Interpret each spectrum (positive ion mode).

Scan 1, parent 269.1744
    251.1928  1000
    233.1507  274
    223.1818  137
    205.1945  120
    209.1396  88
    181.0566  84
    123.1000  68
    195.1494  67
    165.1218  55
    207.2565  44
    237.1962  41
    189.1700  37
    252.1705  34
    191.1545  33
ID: Ion formula C15H25O4+; adduct and structure open. This scan alone may not settle the call. Much of the strong signal is not assigned to this ion. Retention 299 s.

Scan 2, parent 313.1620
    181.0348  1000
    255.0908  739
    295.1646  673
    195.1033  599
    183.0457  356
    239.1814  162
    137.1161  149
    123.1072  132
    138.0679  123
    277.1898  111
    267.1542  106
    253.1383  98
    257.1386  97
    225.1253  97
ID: Tentative composition C14H26NaO6+. This scan alone may not settle the call. Much of the strong signal is not assigned to this ion. Retention 288 s.

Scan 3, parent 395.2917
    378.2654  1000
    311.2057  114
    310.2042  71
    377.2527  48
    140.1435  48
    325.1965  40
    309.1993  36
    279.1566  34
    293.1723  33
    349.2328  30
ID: Neutral losses: NH3 to 378.2654. Ranked ion formulas (unconfirmed): C22H39N2O4+ (score 0.64, explains 51%). The first would be C22H38N2O4 as [M+H]+. Assuming C22H39N2O4+: fragments: 378.2654 C22H36NO4+, 140.1435 C9H18N+. Retention 334 s.

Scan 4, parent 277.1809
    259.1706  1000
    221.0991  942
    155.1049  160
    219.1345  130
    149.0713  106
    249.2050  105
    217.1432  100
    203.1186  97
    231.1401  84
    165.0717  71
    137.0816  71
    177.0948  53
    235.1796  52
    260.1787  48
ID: Ion formula C17H25O3+; adduct and structure open. This scan alone may not settle the call. Much of the strong signal is not assigned to this ion. Retention 339 s.

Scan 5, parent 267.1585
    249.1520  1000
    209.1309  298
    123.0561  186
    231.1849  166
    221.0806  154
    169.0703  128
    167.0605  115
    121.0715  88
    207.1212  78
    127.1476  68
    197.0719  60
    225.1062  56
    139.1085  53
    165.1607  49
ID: Tentative composition C15H23O4+. Much of the strong signal is not assigned to this ion. Retention 338 s.

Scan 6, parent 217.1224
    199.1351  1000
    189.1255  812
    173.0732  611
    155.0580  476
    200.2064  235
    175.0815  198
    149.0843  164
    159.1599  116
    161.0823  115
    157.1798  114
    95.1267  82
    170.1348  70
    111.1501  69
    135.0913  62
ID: Ion formula C14H17O2+; adduct and structure open. This scan alone may not settle the call. Much of the strong signal is not assigned to this ion. Retention 334 s.

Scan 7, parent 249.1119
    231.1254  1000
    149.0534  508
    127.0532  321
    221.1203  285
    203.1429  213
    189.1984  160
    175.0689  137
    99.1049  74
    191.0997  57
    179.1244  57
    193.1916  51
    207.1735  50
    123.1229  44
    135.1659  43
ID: Ion formula C14H17O4+; adduct and structure open. This scan alone may not settle the call. Much of the strong signal is not assigned to this ion. Retention 340 s.

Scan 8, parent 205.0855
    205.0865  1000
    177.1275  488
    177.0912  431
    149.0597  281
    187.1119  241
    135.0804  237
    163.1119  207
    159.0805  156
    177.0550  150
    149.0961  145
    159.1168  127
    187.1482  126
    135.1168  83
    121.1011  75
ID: Tentative composition C12H13O3+. Retention 335 s.
Peaks: m/z 205.0865 C12H13O3+ precursor; m/z 177.0912 C11H13O2+; m/z 177.0550 C10H9O3+; m/z 159.0805 C11H11O+; m/z 149.0961 C10H13O+; m/z 149.0597 C9H9O2+; m/z 135.0804 C9H11O+; m/z 121.1011 C9H13+

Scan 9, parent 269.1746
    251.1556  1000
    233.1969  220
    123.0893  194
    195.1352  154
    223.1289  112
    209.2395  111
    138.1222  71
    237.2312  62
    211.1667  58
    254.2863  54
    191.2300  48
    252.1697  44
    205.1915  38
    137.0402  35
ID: Ion formula C15H25O4+; adduct and structure open. This scan alone may not settle the call. Much of the strong signal is not assigned to this ion. Retention 360 s.

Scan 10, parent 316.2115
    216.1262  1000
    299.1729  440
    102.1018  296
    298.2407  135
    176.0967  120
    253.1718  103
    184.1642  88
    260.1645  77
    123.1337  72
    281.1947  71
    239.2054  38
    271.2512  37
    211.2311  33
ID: Ion formula C16H30NO5+; adduct and structure open. This scan alone may not settle the call. Much of the strong signal is not assigned to this ion. Retention 344 s.

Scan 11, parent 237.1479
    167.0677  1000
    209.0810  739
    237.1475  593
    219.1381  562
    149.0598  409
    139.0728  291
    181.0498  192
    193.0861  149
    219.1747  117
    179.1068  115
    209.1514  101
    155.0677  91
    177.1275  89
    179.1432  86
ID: C14H21O3+; most likely C14H20O3 as [M+H]+. No structure assigned. Retention 330 s.

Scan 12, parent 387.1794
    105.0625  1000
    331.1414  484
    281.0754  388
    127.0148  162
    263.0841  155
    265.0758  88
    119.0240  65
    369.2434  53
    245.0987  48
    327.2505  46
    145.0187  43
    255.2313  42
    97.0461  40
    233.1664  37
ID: Tentative composition C22H27O6+. This scan alone may not settle the call. Much of the strong signal is not assigned to this ion. Retention 343 s.

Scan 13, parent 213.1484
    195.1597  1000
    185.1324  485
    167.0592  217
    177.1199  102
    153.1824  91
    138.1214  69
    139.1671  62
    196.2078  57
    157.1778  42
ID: Ion formula C12H21O3+; adduct and structure open. This scan alone may not settle the call. Much of the strong signal is not assigned to this ion. Retention 345 s.

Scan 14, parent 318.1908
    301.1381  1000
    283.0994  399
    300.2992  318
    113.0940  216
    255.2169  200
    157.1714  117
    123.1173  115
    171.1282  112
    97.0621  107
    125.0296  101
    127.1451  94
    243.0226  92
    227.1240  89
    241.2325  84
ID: Ion formula C15H28NO6+; adduct and structure open. This scan alone may not settle the call. Much of the strong signal is not assigned to this ion. Retention 318 s.

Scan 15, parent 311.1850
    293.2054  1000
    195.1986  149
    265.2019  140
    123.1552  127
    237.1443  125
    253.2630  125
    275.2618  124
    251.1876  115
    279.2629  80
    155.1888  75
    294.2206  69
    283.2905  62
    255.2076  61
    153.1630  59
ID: Tentative composition C17H27O5+. This spectrum alone may not be enough to confirm it. Much of the strong signal is not assigned to this ion. Retention 349 s.

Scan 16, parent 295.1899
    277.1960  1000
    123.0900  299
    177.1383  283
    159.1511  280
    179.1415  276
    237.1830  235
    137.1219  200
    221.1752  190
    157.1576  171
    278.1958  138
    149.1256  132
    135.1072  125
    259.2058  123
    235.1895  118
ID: Ion formula C17H27O4+; adduct and structure open. This scan alone may not settle the call. Much of the strong signal is not assigned to this ion. Retention 302 s.

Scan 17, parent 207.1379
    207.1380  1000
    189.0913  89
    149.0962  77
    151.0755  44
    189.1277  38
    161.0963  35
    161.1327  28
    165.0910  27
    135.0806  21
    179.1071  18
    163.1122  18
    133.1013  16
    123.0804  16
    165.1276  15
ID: C13H19O2+; most likely C13H18O2 as [M+H]+. No structure assigned. Retention 361 s.
Peaks: m/z 207.1380 C13H19O2+ precursor; m/z 189.1277 C13H17O+; m/z 179.1071 C11H15O2+; m/z 165.1276 C11H17O+; m/z 165.0910 C10H13O2+; m/z 163.1122 C11H15O+; m/z 161.1327 C12H17+; m/z 161.0963 C11H13O+; m/z 151.0755 C9H11O2+; m/z 149.0962 C10H13O+; m/z 135.0806 C9H11O+; m/z 133.1013 C10H13+; m/z 123.0804 C8H11O+

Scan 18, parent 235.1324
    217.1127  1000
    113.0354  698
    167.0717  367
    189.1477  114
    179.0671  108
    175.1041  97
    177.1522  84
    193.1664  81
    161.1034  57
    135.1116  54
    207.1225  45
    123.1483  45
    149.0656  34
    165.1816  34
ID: Tentative composition C14H19O3+. This scan alone may not settle the call. Much of the strong signal is not assigned to this ion. Retention 322 s.

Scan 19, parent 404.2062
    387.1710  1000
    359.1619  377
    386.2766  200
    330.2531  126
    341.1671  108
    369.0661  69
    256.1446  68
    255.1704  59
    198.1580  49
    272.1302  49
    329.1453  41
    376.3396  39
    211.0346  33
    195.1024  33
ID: Tentative composition C22H30NO6+. This scan alone may not settle the call. Retention 302 s.

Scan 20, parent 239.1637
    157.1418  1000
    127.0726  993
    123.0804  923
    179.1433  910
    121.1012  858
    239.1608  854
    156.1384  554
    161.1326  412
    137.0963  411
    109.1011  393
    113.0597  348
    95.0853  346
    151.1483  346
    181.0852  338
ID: Neutral losses: C2H4O2 to 179.1433. Low-mass fragments fit 161.1326 C12H17+, 151.1483 C11H19+, 137.0963 C9H13O+, 123.0804 C8H11O+, 121.1012 C9H13+, 113.0597 C6H9O2+, 109.1011 C8H13+, 95.0853 C7H11+. Retention 324 s.

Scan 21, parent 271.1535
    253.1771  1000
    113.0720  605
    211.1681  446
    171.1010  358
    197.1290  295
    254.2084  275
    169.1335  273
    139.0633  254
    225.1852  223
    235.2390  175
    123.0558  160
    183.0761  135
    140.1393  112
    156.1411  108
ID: Ion formula C14H23O5+; adduct and structure open. This scan alone may not settle the call. Much of the strong signal is not assigned to this ion. Retention 298 s.

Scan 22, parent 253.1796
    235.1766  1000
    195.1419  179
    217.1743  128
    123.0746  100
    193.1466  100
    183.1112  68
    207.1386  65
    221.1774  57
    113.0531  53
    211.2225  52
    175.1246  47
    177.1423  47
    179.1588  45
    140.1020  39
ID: Ion formula C15H25O3+; adduct and structure open. This scan alone may not settle the call. Much of the strong signal is not assigned to this ion. Retention 328 s.

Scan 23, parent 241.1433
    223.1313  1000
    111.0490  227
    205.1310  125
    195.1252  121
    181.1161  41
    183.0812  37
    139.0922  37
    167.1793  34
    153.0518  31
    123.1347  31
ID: Ion formula C13H21O4+; adduct and structure open. This scan alone may not settle the call. Retention 357 s.

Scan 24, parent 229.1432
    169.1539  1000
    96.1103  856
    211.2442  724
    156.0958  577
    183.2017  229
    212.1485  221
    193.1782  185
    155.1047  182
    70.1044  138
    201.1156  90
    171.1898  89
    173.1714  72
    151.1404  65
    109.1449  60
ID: Tentative composition C12H21O4+. This ion alone may not settle the call. Much of the strong signal is not assigned to this ion. Retention 309 s.

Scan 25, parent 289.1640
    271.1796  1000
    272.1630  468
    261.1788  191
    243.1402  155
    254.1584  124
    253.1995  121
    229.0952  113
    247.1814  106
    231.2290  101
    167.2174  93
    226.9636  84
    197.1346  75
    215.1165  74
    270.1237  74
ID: Tentative composition C14H25O6+. This ion alone may not settle the call. Much of the strong signal is not assigned to this ion. Retention 293 s.

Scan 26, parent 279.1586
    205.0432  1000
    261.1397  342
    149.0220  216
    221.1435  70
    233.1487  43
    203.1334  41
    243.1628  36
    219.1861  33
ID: Ion formula C16H23O4+; adduct and structure open. This scan alone may not settle the call. Much of the strong signal is not assigned to this ion. Retention 344 s.

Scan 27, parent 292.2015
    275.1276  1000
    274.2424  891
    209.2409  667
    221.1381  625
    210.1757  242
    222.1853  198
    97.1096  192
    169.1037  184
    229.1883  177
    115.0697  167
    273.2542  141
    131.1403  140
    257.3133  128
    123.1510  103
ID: Tentative composition C16H26N3O2+. This scan alone may not settle the call. Much of the strong signal is not assigned to this ion. Retention 299 s.

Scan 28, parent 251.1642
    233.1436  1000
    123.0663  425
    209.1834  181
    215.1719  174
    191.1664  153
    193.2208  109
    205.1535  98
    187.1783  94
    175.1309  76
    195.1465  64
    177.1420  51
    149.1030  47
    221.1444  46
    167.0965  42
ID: Ion formula C15H23O3+; adduct and structure open. This scan alone may not settle the call. Much of the strong signal is not assigned to this ion. Retention 325 s.

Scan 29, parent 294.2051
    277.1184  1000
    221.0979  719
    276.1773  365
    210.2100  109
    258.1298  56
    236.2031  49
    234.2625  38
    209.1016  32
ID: Tentative composition C17H28NO3+. This scan alone may not settle the call. Much of the strong signal is not assigned to this ion. Retention 329 s.

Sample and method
Source: Homo sapiens
Mass spectrometer: LTQ Orbitrap Velos
Preparation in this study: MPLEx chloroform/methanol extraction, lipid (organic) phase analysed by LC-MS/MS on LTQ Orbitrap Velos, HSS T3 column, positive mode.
This injection: material: primary human microvascular endothelial cells; method: lipidomics, positive mode, HSS T3 column, LTQ Orbitrap Velos; treatment: icMERS-CoV infection; time: 24 h; extract: MPLEx chloroform phase (lipids)
Study: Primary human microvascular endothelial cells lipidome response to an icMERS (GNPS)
